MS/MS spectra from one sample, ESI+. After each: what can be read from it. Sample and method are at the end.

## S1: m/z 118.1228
{"msms": [[44.0500, 7143, "C2H6N+"], [45.0341, 4323, "C2H5O+"], [46.0661, 1155], [55.0540, 1017, "C4H7+"], [58.0655, 7441, "C3H8N+"], [59.0732, 9999], [70.0647, 338], [72.0809, 8725, "C4H10N+"], [74.0964, 2401, "C4H12N+"], [100.1116, 4074, "C6H14N+"], [118.1220, 2619, "precursor"]]}
ID: Likely N,N-Diethylethanolamine, CCN(CC)CCO (C6H15NO, [M+H]+). Retention time: 21.3 min.
Ranked candidates for C6H15NO [M+H]+: N,N-Diethylethanolamine, CCN(CC)CCO (80%) | other (20%)

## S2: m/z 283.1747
{"msms": [[45.0341, 9999, "C2H5O+"], [57.0691, 1238, "C4H9+"], [84.0431, 518], [89.0591, 7123, "C4H9O2+"], [95.0878, 1044], [133.0831, 311], [160.0917, 748], [177.0879, 676], [209.0704, 435], [238.1925, 351]]}
ID: [M+H]+ of C12H26O7; best candidate, uncertain: Hexaethylene glycol, OCCOCCOCCOCCOCCOCCO. Retention time: 21.5 min.
Ranked candidates for C12H26O7 [M+H]+: Hexaethylene glycol, OCCOCCOCCOCCOCCOCCO (68%) | other (32%)

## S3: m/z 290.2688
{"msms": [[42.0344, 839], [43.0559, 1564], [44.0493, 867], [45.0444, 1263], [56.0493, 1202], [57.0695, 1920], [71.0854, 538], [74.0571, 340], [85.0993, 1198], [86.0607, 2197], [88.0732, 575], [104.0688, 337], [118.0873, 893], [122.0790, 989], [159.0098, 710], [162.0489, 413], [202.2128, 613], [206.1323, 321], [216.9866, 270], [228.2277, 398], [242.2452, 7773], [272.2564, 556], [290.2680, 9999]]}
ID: The ion is C16H36NO3+. This scan alone may not settle the call. Retention time: 21.6 min.

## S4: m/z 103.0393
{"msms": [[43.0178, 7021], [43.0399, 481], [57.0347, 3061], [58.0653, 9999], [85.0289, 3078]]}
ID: The ion is C4H7O3+. May be an in-source fragment. Retention time: 21.7 min.

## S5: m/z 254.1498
{"msms": [[95.0591, 1817], [99.0817, 1592], [110.0716, 9999, "C5H8N3+"], [112.0845, 731], [169.9878, 428], [172.0997, 688], [180.1230, 1211], [208.1445, 8344, "C11H18N3O+"], [209.1249, 1676], [254.1492, 4626, "precursor"]]}
ID: Ion C12H20N3O3+, likely [M+H]+ of C12H19N3O3; structure open. This scan alone may not settle the call. Retention time: 21.8 min.
Ranked candidates for C12H19N3O3 [M+H]+: 2-(hexanoylamino)-3-(1H-imidazol-5-yl)propanoic acid, CCCCCC(=O)NC(Cc1cnc[nH]1)C(=O)O (7%) | CC(C)CCC(=O)NC(Cc1cnc[nH]1)C(=O)O (in silico) (6%) | 2-(2-ethylbutanoylamino)-3-(1H-imidazol-5-yl)propanoic acid, CCC(CC)C(=O)NC(Cc1cnc[nH]1)C(=O)O (4%) | CCCC(C)C(=O)NC(Cc1cnc[nH]1)C(=O)O (3%) | other (80%)

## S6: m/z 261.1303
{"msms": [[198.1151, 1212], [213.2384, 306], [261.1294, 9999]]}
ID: The ion is C10H22NaO6+. This ion alone may not settle the call. Retention time: 21.8 min.

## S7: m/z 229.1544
{"msms": [[57.0335, 217, "C3H5O+"], [57.0687, 153], [58.0649, 428, "C3H8N+"], [60.0811, 1328, "C3H10N+"], [70.0649, 3049, "C4H8N+"], [95.0849, 159], [114.0519, 212], [124.0757, 762, "C7H10NO+"], [126.0926, 422], [142.0860, 4563, "C7H12NO2+"], [229.1538, 9999, "precursor"]]}
ID: [M]+ of C11H21N2O3; best candidate, uncertain: Tmap, CC(C(=O)N1CCCC1C(=O)[O-])[N+](C)(C)C. Likely class: Carboxylic acids and derivatives. Retention time: 21.8 min.
Ranked candidates for C11H20N2O3 [M]+: Tmap, CC(C(=O)N1CCCC1C(=O)[O-])[N+](C)(C)C (69%) | other (31%)

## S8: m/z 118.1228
{"msms": [[44.0502, 6279, "C2H6N+"], [45.0340, 3501, "C2H5O+"], [46.0650, 403, "C2H8N+"], [55.0544, 770, "C4H7+"], [58.0656, 7309, "C3H8N+"], [59.0732, 9999], [70.0657, 593, "C4H8N+"], [72.0809, 5961, "C4H10N+"], [74.0964, 1980, "C4H12N+"], [100.1121, 3493, "C6H14N+"], [118.1224, 3156, "precursor"]]}
ID: Likely N,N-Diethylethanolamine, CCN(CC)CCO (C6H15NO, [M+H]+). Retention time: 21.9 min.
Ranked candidates for C6H15NO [M+H]+: N,N-Diethylethanolamine, CCN(CC)CCO (80%) | other (20%)

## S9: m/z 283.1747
{"msms": [[45.0342, 9999, "C2H5O+"], [73.0404, 630], [89.0596, 5063, "C4H9O2+"], [133.0821, 382], [153.1270, 777, "C10H17O+"], [174.1101, 1548], [177.0855, 1910], [201.1250, 707], [223.1058, 482], [251.1208, 319]]}
ID: [M+H]+ of C12H26O7; best candidate, uncertain: Hexaethylene glycol, OCCOCCOCCOCCOCCOCCO. Retention time: 22.1 min.
Ranked candidates for C12H26O7 [M+H]+: Hexaethylene glycol, OCCOCCOCCOCCOCCOCCO (68%) | other (32%)

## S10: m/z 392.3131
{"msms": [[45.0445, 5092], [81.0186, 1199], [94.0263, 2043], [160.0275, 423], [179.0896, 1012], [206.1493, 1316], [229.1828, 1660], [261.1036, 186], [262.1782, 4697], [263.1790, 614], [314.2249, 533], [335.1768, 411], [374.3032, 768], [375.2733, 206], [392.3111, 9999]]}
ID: Tentative formulas, best first: C19H42N3O5+ (score 0.56, explains 77%). If right, neutral C19H41N3O5, [M+H]+. Assuming C19H42N3O5+: peaks explained: 206.1493 C8H20N3O3+, 81.0186 CH5O4+. Mass differences fit H2O to 374.3032. Retention time: 22.2 min.

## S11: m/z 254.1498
{"msms": [[69.0691, 1428, "C5H9+"], [83.0593, 1813, "C4H7N2+"], [95.0604, 882, "C5H7N2+"], [99.0797, 2016, "C6H11O+"], [110.0697, 6039], [156.0733, 2636], [179.1082, 593], [190.1338, 3784, "C11H16N3+"], [193.1298, 2368], [208.1447, 9999, "C11H18N3O+"], [209.1257, 1478], [209.1992, 846]]}
ID: Tentatively 2-(hexanoylamino)-3-(1H-imidazol-5-yl)propanoic acid, CCCCCC(=O)NC(Cc1cnc[nH]1)C(=O)O or a related isomer (C12H19N3O3, [M+H]+). This scan alone may not settle the call. Retention time: 22.3 min.
Ranked candidates for C12H19N3O3 [M+H]+: CC(C)CCC(=O)NC(Cc1cnc[nH]1)C(=O)O (in silico) (8%) | 2-(hexanoylamino)-3-(1H-imidazol-5-yl)propanoic acid, CCCCCC(=O)NC(Cc1cnc[nH]1)C(=O)O (3%) | other (89%)

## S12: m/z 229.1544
{"msms": [[58.0647, 168], [59.0728, 379], [60.0813, 966, "C3H10N+"], [70.0654, 3803, "C4H8N+"], [95.0852, 245, "C7H11+"], [96.0867, 340], [114.0543, 758, "C5H8NO2+"], [124.0753, 1246, "C7H10NO+"], [142.0858, 5219, "C7H12NO2+"], [143.0896, 244], [229.1541, 9999, "precursor"]]}
ID: [M]+ of C11H21N2O3; best candidate, uncertain: Tmap, CC(C(=O)N1CCCC1C(=O)[O-])[N+](C)(C)C. Likely class: Carboxylic acids and derivatives. Retention time: 22.5 min.
Ranked candidates for C11H20N2O3 [M]+: Tmap, CC(C(=O)N1CCCC1C(=O)[O-])[N+](C)(C)C (70%) | other (30%)

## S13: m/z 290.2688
{"msms": [[56.0500, 3547, "C3H6N+"], [57.0698, 3720, "C4H9+"], [58.0657, 4362, "C3H8N+"], [71.0856, 581, "C5H11+"], [74.0589, 1064], [88.0749, 3664, "C4H10NO+"], [118.0871, 681, "C5H12NO2+"], [122.0793, 3916], [158.9738, 552], [162.0501, 655], [172.9515, 720], [237.0314, 171], [242.2458, 5200], [243.2393, 293], [248.1481, 370], [249.1530, 778], [290.2689, 9999, "precursor"]]}
ID: The ion is C16H36NO3+. This scan alone may not settle the call. Retention time: 22.7 min.

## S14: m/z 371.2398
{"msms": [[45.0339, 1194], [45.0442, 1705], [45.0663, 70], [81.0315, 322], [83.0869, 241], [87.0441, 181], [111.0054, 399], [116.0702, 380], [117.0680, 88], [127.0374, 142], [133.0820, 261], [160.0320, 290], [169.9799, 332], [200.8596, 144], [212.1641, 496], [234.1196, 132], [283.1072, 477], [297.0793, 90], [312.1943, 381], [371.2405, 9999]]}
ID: Low-mass fragments fit 116.0702 C5H10NO2+, 87.0441 C4H7O2+, 45.0339 C2H5O+. Retention time: 22.8 min.

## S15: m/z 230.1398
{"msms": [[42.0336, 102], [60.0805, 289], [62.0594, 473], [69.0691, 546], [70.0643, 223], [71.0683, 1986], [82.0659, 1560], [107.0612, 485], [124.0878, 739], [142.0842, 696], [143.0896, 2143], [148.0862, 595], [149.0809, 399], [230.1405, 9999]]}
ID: Best ion formula, uncertain: C12H16N5+. This scan alone may not settle the call. Retention time: 22.8 min.

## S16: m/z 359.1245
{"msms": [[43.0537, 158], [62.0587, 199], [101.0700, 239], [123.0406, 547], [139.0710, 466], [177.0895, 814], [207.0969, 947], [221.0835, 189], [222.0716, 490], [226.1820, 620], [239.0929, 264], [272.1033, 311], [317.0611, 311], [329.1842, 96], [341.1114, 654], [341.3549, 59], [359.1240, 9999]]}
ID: Low-mass fragments fit 101.0700 C4H9N2O+, 43.0537 C3H7+. Retention time: 22.8 min.

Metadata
Organism: Homo sapiens
MS platform: 6545 Q-TOF LC/MS
Study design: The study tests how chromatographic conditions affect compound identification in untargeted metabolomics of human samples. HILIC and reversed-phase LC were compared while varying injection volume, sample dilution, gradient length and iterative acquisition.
Sample: dose: 15 uL injection
Dataset: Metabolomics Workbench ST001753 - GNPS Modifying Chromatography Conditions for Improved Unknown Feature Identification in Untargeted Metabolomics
Keywords: GNPS
Accession: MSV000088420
